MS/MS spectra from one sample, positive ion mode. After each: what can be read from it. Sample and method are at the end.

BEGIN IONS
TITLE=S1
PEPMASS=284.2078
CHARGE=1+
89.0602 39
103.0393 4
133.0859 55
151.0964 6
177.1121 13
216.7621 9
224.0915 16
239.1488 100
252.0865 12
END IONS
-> [M+NH4]+ of C12H26O6; best candidate, uncertain: 3,6,9,12,15-Pentaoxaheptadecan-1-ol, CCOCCOCCOCCOCCOCCO. Class: Organooxygen compounds. It comes off at 352 s.
Chance of each structure for C12H26O6 [M+NH4]+: 3,6,9,12,15-Pentaoxaheptadecan-1-ol, CCOCCOCCOCCOCCOCCO 0.51 | not listed 0.49

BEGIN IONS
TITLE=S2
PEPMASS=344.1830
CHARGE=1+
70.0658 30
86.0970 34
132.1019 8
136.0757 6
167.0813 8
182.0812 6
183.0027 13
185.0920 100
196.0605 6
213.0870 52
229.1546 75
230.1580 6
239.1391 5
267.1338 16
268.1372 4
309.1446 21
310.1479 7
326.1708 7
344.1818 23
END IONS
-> [M+H]+ of C15H25N3O6; a weak lead is Asp-Pro-Ile, CCC(C)C(NC(=O)C1CCCN1C(=O)C(N)CC(=O)O)C(=O)O or something close to it. It comes off at 352 s.
Chance of each structure for C15H25N3O6 [M+H]+: Asp-Pro-Ile, CCC(C)C(NC(=O)C1CCCN1C(=O)C(N)CC(=O)O)C(=O)O 0.34 | Asp-Pro-Leu, CC(C)CC(NC(=O)C1CCCN1C(=O)C(N)CC(=O)O)C(=O)O 0.16 | not listed 0.50

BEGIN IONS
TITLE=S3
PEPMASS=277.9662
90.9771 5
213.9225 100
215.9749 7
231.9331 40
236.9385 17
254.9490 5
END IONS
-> Likely inorganic or metal-containing ion. It comes off at 353 s.

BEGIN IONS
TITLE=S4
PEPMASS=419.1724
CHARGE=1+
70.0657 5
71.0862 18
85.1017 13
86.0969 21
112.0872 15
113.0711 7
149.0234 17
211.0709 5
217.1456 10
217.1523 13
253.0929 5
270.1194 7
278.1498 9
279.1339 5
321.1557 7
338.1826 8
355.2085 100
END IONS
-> By mass alone: 113.0711 C5H9N2O+, 86.0969 C5H12N+, 85.1017 C6H13+, 71.0862 C5H11+. Formula: undetermined. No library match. It comes off at 353 s.

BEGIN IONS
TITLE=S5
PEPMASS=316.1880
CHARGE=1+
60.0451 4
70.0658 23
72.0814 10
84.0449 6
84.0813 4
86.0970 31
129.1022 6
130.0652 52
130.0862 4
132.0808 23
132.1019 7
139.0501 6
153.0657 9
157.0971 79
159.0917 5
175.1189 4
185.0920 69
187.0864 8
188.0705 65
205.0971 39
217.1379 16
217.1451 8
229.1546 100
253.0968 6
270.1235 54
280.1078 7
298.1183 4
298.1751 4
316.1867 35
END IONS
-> Best ion formula, uncertain: C14H26N3O5+. It comes off at 353 s.
Chance of each structure for C14H25N3O5 [M+H]+: Ser-Pro-Ile, CCC(C)C(NC(=O)C1CCCN1C(=O)C(N)CO)C(=O)O 0.38 | Ser-Pro-Leu, CC(C)CC(NC(=O)C1CCCN1C(=O)C(N)CO)C(=O)O 0.07 | not listed 0.55

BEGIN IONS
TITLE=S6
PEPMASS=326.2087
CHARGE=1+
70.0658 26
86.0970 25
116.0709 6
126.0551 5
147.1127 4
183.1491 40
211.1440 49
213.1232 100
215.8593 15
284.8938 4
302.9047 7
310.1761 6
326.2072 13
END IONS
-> [M+H]+ of C16H27N3O4; a weak lead is Ile-Pro-Pro, CCC(C)C(N)C(=O)N1CCCC1C(=O)N1CCCC1C(=O)O or something close to it. Class: Polypeptides. It comes off at 355 s.
Chance of each structure for C16H27N3O4 [M+H]+: Ile-Pro-Pro, CCC(C)C(N)C(=O)N1CCCC1C(=O)N1CCCC1C(=O)O 0.53 | Leu-Pro-Pro, CC(C)CC(N)C(=O)N1CCCC1C(=O)N1CCCC1C(=O)O 0.13 | not listed 0.34

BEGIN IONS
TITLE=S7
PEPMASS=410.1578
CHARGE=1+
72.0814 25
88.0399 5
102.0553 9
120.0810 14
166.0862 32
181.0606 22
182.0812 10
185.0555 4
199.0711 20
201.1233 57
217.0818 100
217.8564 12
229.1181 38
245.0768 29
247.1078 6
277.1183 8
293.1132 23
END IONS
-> By mass alone: 120.0810 C8H10N+, 102.0553 C4H8NO2+, 88.0399 C3H6NO2+, 72.0814 C4H10N+. Formula: undetermined. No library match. It comes off at 357 s.

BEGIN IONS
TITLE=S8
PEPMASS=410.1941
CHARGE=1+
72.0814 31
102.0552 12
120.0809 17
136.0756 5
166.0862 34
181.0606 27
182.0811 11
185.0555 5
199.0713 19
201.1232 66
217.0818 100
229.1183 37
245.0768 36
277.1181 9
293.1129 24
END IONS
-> Best ion formula, uncertain: C19H28N3O7+. It comes off at 357 s.

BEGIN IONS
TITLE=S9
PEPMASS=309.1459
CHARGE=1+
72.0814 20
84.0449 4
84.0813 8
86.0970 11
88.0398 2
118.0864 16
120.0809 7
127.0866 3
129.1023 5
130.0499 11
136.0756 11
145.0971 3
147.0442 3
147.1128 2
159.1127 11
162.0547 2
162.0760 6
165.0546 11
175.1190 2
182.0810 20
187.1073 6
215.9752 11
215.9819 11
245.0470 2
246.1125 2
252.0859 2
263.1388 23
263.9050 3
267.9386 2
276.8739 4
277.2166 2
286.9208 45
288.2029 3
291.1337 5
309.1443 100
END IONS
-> Best ion formula, uncertain: C15H21N2O5+. The call may need more than this one scan. It comes off at 358 s.

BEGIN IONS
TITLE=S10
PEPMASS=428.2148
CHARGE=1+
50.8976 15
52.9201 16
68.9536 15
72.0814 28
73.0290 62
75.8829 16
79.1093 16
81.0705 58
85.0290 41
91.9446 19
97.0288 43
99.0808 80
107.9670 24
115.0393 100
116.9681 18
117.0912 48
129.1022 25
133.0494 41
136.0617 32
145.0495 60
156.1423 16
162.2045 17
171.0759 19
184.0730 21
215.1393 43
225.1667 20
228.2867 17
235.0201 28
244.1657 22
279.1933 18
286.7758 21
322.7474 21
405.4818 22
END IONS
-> By mass alone: 117.0912 C6H13O2+, 115.0393 C5H7O3+, 99.0808 C6H11O+, 81.0705 C6H9+, 73.0290 C3H5O2+. Formula: undetermined. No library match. It comes off at 360 s.

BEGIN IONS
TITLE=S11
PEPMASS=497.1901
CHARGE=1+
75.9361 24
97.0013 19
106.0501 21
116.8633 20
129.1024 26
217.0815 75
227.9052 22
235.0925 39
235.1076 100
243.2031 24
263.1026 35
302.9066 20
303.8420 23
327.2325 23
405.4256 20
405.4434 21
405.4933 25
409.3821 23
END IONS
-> By mass alone: 129.1024 C6H13N2O+, 106.0501 C3H8NO3+. Formula: undetermined. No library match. It comes off at 360 s.

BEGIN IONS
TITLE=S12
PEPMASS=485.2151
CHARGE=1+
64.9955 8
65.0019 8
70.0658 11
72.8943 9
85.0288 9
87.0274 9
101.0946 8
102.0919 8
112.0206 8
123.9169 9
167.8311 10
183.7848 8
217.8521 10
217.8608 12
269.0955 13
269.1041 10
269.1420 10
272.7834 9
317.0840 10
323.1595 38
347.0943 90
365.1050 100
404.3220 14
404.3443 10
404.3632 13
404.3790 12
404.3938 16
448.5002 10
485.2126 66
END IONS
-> By mass alone: 102.0919 C5H12NO+, 85.0288 C4H5O2+, 70.0658 C4H8N+. Formula: undetermined. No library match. It comes off at 360 s.

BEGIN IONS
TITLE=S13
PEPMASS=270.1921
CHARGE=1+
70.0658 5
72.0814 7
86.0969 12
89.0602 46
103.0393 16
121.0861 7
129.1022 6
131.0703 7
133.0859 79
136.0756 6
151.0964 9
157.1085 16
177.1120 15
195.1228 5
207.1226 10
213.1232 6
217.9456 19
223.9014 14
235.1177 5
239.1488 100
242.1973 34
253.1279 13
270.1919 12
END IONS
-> Neutral losses: CO to 242.1973, CH5N to 239.1488. [M+NH4]+ of C11H24O6; best candidate, uncertain: 2,5,8,11,14-Pentaoxahexadecan-16-ol, COCCOCCOCCOCCOCCO. It comes off at 362 s.
Chance of each structure for C11H24O6 [M+NH4]+: 2,5,8,11,14-Pentaoxahexadecan-16-ol, COCCOCCOCCOCCOCCO 0.56 | not listed 0.44

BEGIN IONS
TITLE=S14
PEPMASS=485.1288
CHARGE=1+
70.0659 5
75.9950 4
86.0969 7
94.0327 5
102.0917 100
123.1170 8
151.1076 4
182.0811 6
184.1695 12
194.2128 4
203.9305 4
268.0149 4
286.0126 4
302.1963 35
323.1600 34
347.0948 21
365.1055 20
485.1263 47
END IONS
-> By mass alone: 123.1170 C9H15+, 102.0917 C5H12NO+, 86.0969 C5H12N+, 70.0659 C4H8N+. Formula: undetermined. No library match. It comes off at 363 s.

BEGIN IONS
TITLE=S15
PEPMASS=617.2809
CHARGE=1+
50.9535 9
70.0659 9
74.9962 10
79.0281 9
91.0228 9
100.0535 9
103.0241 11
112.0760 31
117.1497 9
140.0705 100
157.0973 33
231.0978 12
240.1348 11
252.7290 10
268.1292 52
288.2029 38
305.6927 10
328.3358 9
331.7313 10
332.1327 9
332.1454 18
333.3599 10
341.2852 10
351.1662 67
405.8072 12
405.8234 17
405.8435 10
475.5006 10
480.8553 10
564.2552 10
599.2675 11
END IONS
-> By mass alone: 112.0760 C6H10NO+, 70.0659 C4H8N+. Formula: undetermined. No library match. It comes off at 363 s.

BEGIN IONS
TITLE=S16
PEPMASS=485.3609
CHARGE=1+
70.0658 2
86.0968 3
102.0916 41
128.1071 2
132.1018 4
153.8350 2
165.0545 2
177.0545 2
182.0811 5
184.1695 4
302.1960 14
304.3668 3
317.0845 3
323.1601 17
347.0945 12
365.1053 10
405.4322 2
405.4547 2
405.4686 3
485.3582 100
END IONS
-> [M+H]+ of C26H48N2O6; best candidate, uncertain: CC1(C)CC(OC(=O)CCC(=O)OC2CC(C)(C)N(CCO)C(C)(C)C2)CC(C)(C)N1CCO. A better scan would help confirm this. It comes off at 363 s.
Chance of each structure for C26H48N2O6 [M+H]+: CC1(C)CC(OC(=O)CCC(=O)OC2CC(C)(C)N(CCO)C(C)(C)C2)CC(C)(C)N1CCO 0.55 | CCON1C(C)(C)CC(OC(=O)CCC(=O)OC2CC(C)(C)N(OCC)C(C)(C)C2)CC1(C)C 0.03 | not listed 0.42

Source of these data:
Source: Euploea core
Mass spectrometer: Q Exactive
Study design: Untargeted metabolomics of a gut segment (midgut, MG1) from the butterfly Euploea core.
Dataset: Euploeacore ECMG1gutsegment untargeted mzxml
